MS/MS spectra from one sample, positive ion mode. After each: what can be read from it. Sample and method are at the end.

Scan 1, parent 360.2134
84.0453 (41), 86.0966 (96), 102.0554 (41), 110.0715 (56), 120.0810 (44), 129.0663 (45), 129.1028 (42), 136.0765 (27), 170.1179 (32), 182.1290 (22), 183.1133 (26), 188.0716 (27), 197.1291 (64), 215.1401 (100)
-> [M+H]+ of C16H29N3O6; a weak lead is Glu-Val-Leu, CC(C)CC(NC(=O)C(NC(=O)C(N)CCC(=O)O)C(C)C)C(=O)O or something close to it. Confidence 0.51. Eluted at 3.2 min.
Ranked candidates for C16H29N3O6 [M+H]+: 11% Glu-Val-Leu, CC(C)CC(NC(=O)C(NC(=O)C(N)CCC(=O)O)C(C)C)C(=O)O; 9% Glu-Leu-Val, CC(C)CC(NC(=O)C(N)CCC(=O)O)C(=O)NC(C(=O)O)C(C)C; 4% Glu-Val-Ile, CCC(C)C(NC(=O)C(NC(=O)C(N)CCC(=O)O)C(C)C)C(=O)O; 4% Glu-Ile-Val, CCC(C)C(NC(=O)C(N)CCC(=O)O)C(=O)NC(C(=O)O)C(C)C; 72% none of these
Annotated peaks: 84.0453 = C4H6NO+; 86.0966 = C5H12N+; 102.0554 = C4H8NO2+; 110.0715 = C5H8N3+; 120.0810 = C8H10N+; 129.0663 = C5H9N2O2+; 129.1028 = C6H13N2O+; 136.0765 = C8H10NO+; 170.1179 = C9H16NO2+; 182.1290 = C9H16N3O+; 183.1133 = C9H15N2O2+; 188.0716 = C11H10NO2+; 197.1291 = C10H17N2O2+; 215.1401 = C10H19N2O3+

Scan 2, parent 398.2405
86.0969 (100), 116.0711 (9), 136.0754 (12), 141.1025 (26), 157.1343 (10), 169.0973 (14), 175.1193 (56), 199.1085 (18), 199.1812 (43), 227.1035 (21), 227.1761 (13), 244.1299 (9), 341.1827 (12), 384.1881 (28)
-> Low-mass fragments fit 169.0973 C8H13N2O2+, 157.1343 C8H17N2O+, 141.1025 C7H13N2O+, 116.0711 C5H10NO2+, 86.0969 C5H12N+. Tentative formulas, best first: C18H32N5O5+ (87% of fragment height). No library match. Eluted at 3.3 min.

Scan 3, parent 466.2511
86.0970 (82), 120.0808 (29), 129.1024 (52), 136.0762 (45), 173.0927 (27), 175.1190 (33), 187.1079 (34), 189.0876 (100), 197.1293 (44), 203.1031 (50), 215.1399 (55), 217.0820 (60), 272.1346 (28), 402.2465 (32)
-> Best ion formula, uncertain: C18H36N5O9+. Confidence 0.52. Eluted at 3.3 min.
Annotated peaks: 86.0970 = C5H12N+; 120.0808 = C8H10N+; 129.1024 = C6H13N2O+; 136.0762 = C8H10NO+; 173.0927 = C7H13N2O3+; 175.1190 = C6H15N4O2+; 187.1079 = C8H15N2O3+; 189.0876 = C7H13N2O4+; 197.1293 = C10H17N2O2+; 203.1031 = C8H15N2O4+; 215.1399 = C10H19N2O3+; 217.0820 = C8H13N2O5+; 272.1346 = C9H22NO8+

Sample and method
Species: Kyphosus
Acquired on: maXis
Study design: Untargeted LC-MS/MS of digesta from gut subsections of Kyphosus fish (stomach, midgut, hindgut, pyloric caeca) to describe how gut metabolomes change along the gastrointestinal tract. The design is observational, with five fish sampled at several gut positions, paired with 16S microbiota profiling.
Material: gut digesta
Extract: 50% MeOH/H2O
Gut section: midgut 1
Method: polar C18, ESI positive, DDA, maXis HD
Project: Fishgut Samples from Kona June 2019
Repository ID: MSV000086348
